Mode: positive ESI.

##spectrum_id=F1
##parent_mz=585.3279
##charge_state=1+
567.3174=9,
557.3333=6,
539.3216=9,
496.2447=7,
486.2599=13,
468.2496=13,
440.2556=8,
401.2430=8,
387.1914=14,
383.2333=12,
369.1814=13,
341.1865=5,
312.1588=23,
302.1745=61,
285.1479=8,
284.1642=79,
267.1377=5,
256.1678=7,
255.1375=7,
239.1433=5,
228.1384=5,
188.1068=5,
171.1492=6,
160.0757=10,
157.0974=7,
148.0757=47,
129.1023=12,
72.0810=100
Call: Likely formula C31H44N4O7 ([M+H]+, ion C31H45N4O7+). (p = 0.74). RT 645 s.
Annotated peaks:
  72.0810 C4H10N+
  129.1023 C6H13N2O+
  148.0757 C9H10NO+
  157.0974 C7H13N2O2+
  160.0757 C10H10NO+
  171.1492 C9H19N2O+
  188.1068 C12H14NO+
  228.1384 C15H18NO+
  239.1433 C17H19O+
  255.1375 C17H19O2+
  267.1377 C18H19O2+
  284.1642 C18H22NO2+
  285.1479 C18H21O3+
  302.1745 C18H24NO3+
  312.1588 C19H22NO3+
  341.1865 C20H25N2O3+
  369.1814 C21H25N2O4+
  383.2333 C23H31N2O3+
  387.1914 C21H27N2O5+
  401.2430 C23H33N2O4+
  440.2556 C25H34N3O4+
  468.2496 C26H34N3O5+
  486.2599 C26H36N3O6+ (loss of C5H9NO)
  496.2447 C27H34N3O6+ (loss of C4H11NO)
  539.3216 C30H43N4O5+ (loss of CH2O2)
  557.3333 C30H45N4O6+ (loss of CO)
  567.3174 C31H43N4O6+ (loss of H2O)

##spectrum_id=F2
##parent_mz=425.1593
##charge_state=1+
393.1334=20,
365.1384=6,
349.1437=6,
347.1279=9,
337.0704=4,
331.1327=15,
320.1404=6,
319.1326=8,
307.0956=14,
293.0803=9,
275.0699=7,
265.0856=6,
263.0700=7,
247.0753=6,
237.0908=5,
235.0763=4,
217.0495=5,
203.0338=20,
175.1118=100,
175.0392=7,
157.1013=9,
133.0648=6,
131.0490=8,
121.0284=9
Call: [M+H]+ of C24H24O7; a weak lead is Butyrolactone I, COC(=O)C1(Cc2ccc(O)c(CC=C(C)C)c2)OC(=O)C(O)=C1c1ccc(O)cc1 or something close to it. (p = 0.67). RT 649 s.
Annotated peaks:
  121.0284 C7H5O2+
  131.0490 C9H7O+
  133.0648 C9H9O+
  157.1013 C12H13+
  175.0392 C10H7O3+
  175.1118 C12H15O+
  203.0338 C11H7O4+
  217.0495 C12H9O4+
  235.0763 C16H11O2+
  237.0908 C16H13O2+
  247.0753 C17H11O2+
  263.0700 C17H11O3+
  265.0856 C17H13O3+
  275.0699 C18H11O3+
  293.0803 C18H13O4+
  307.0956 C19H15O4+
  319.1326 C21H19O3+
  331.1327 C22H19O3+ (loss of C2H6O4)
  337.0704 C19H13O6+ (loss of C5H12O)
  347.1279 C22H19O4+ (loss of C2H6O3)
  349.1437 C22H21O4+ (loss of C2H4O3)
  365.1384 C22H21O5+ (loss of C2H4O2)
  393.1334 C23H21O6+ (loss of CH4O)

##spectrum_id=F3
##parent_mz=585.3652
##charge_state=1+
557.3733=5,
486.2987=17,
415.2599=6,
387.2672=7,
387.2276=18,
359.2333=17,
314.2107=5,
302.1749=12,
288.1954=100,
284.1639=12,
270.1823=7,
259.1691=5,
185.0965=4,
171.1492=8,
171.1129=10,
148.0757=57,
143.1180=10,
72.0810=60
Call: Tentative composition C32H49N4O6+. (p = 0.50). RT 651 s.
Annotated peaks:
  72.0810 C4H10N+
  143.1180 C7H15N2O+
  148.0757 C9H10NO+
  171.1129 C8H15N2O2+
  171.1492 C9H19N2O+
  185.0965 C13H13O+
  259.1691 C17H23O2+
  284.1639 C18H22NO2+
  288.1954 C18H26NO2+
  302.1749 C18H24NO3+
  314.2107 C20H28NO2+
  359.2333 C21H31N2O3+
  387.2276 C22H31N2O4+
  387.2672 C28H35O+
  415.2599 C24H35N2O4+

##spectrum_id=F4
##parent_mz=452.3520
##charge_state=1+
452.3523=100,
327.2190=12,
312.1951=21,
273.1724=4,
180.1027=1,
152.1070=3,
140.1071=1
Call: Candidate ion formulas, none certain: C30H46NO2+ (94% of fragment height). Under C30H46NO2+: main product ions: 312.1951 C20H26NO2+, 180.1027 C10H14NO2+, 152.1070 C9H14NO+, 140.1071 C8H14NO+. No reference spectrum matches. RT 652 s.

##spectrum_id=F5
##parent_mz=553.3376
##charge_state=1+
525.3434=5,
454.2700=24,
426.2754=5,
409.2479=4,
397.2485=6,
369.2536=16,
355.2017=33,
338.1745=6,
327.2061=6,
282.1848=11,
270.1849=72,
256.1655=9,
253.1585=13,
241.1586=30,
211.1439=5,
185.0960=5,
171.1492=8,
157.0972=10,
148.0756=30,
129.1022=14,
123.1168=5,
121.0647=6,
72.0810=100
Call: Fragments with one fitting formula: 171.1492 C9H19N2O+, 157.0972 C7H13N2O2+, 129.1022 C6H13N2O+, 121.0647 C8H9O+, 72.0810 C4H10N+. Candidate ion formulas, none certain: C31H45N4O5+ (100% of fragment height). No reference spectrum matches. RT 655 s.

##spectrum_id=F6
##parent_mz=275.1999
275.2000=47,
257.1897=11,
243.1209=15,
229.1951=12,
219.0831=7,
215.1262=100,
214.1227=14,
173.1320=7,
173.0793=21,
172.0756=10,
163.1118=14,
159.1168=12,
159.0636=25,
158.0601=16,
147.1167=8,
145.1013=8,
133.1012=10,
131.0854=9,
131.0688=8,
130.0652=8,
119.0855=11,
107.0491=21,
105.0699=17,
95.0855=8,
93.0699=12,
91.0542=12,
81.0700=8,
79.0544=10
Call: The ion is C18H27O2+. Much of the strong signal is not assigned to this ion. RT 659 s.

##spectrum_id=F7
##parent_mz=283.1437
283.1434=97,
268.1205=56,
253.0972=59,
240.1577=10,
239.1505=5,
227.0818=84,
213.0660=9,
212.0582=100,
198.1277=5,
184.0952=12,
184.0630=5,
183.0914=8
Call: Tentative composition C17H19N2O2+. (p = 0.69). RT 663 s.
Annotated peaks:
  183.0914 C12H11N2+
  198.1277 C14H16N+ (loss of C3H3NO2)
  212.0582 C12H8N2O2+•
  213.0660 C12H9N2O2+ (loss of C5H10)
  227.0818 C13H11N2O2+ (loss of C4H8)
  253.0972 C15H13N2O2+ (loss of C2H6)
  268.1205 C16H16N2O2+•
  283.1434 precursor

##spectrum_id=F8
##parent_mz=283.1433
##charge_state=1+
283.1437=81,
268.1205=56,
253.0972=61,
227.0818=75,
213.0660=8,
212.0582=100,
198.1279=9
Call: Tentative composition C17H19N2O2+. (p = 0.60). RT 675 s.
Annotated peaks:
  198.1279 C14H16N+ (loss of C3H3NO2)
  212.0582 C12H8N2O2+•
  213.0660 C12H9N2O2+ (loss of C5H10)
  227.0818 C13H11N2O2+ (loss of C4H8)
  253.0972 C15H13N2O2+ (loss of C2H6)
  268.1205 C16H16N2O2+•
  283.1437 precursor

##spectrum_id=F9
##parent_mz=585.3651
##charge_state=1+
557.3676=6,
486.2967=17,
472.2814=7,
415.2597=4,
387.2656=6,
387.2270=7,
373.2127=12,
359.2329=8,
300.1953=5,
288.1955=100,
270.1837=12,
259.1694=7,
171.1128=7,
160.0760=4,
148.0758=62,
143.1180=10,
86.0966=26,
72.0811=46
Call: Tentative composition C32H49N4O6+. (p = 0.50). RT 678 s.
Annotated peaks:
  72.0811 C4H10N+
  86.0966 C5H12N+
  143.1180 C7H15N2O+
  148.0758 C9H10NO+
  160.0760 C10H10NO+
  171.1128 C8H15N2O2+
  259.1694 C17H23O2+
  288.1955 C18H26NO2+
  300.1953 C19H26NO2+
  359.2329 C21H31N2O3+
  373.2127 C21H29N2O4+
  387.2270 C22H31N2O4+
  387.2656 C23H35N2O3+
  415.2597 C24H35N2O4+
  472.2814 C26H38N3O5+
  486.2967 C27H40N3O5+ (loss of C5H9NO)
  557.3676 C31H49N4O5+ (loss of CO)

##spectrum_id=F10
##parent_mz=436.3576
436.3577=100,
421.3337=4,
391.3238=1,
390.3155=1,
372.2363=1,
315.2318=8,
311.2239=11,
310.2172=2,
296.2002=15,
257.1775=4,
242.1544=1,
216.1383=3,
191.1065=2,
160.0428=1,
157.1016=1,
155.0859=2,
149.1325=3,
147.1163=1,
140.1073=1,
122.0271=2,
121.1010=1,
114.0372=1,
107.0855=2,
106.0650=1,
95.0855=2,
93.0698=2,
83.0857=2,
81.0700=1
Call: Tentative composition C30H46NO+. (p = 0.76). RT 682 s.
Candidates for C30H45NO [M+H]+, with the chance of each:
  C=C(CCC(C)C1CCN=C2C3=C(CCC21C)C1(C)C=CC(=O)C(C)(C)C1CC3)C(C)C (in silico): 0.10
  none of these: 0.90
Annotated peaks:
  81.0700 C6H9+
  83.0857 C6H11+
  93.0698 C7H9+
  95.0855 C7H11+
  106.0650 C7H8N+
  107.0855 C8H11+
  121.1010 C9H13+
  140.1073 C8H14NO+
  147.1163 C11H15+
  149.1325 C11H17+
  155.0859 C12H11+
  157.1016 C12H13+
  216.1383 C14H18NO+
  242.1544 C16H20NO+
  257.1775 C17H23NO+•
  296.2002 C20H26NO+
  310.2172 C21H28NO+
  311.2239 C21H29NO+•
  390.3155 C28H40N+ (loss of C2H6O)
  421.3337 C29H43NO+•
  436.3577 precursor

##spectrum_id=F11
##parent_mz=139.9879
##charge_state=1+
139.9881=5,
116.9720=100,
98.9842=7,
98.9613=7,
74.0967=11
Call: Likely inorganic or metal-containing ion. (p = 0.80). RT 683 s.

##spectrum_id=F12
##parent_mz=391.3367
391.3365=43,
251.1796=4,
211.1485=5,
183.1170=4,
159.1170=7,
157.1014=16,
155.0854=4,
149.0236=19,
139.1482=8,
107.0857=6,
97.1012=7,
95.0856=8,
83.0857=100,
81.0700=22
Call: Tentative composition C29H43+. (p = 0.78). RT 685 s.
Annotated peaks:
  81.0700 C6H9+
  83.0857 C6H11+
  95.0856 C7H11+
  97.1012 C7H13+
  107.0857 C8H11+
  139.1482 C10H19+
  155.0854 C12H11+
  157.1014 C12H13+
  159.1170 C12H15+
  183.1170 C14H15+
  211.1485 C16H19+
  251.1796 C19H23+
  391.3365 precursor

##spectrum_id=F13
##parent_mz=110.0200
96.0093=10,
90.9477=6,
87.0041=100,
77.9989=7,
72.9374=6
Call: Probably not a sample metabolite as such: magnesium adduct ion, MgC2H4N3O+. (p = 0.92). RT 686 s.

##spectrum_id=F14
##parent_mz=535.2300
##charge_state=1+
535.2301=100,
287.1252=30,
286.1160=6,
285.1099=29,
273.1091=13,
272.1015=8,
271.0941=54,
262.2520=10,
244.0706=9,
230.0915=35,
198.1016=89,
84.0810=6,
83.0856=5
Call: Fragments with one fitting formula: 84.0810 C5H10N+, 83.0856 C6H11+. Formula: undetermined. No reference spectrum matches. RT 688 s.

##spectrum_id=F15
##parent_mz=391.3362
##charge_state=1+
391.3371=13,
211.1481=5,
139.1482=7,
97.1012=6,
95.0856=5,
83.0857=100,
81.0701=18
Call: Tentative composition C29H43+. (p = 0.78). RT 694 s.
Annotated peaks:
  81.0701 C6H9+
  83.0857 C6H11+
  95.0856 C7H11+
  97.1012 C7H13+
  139.1482 C10H19+
  211.1481 C16H19+
  391.3371 precursor

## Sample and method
Species: Ampelomyces
MS platform: Q Exactive
Run details: extract: methanol-water (1:1); method: Scherzo column, positive ESI, Q Exactive; material: fungal Mycelia
Dataset: Tomato Endophyte Positive Mode
Accession: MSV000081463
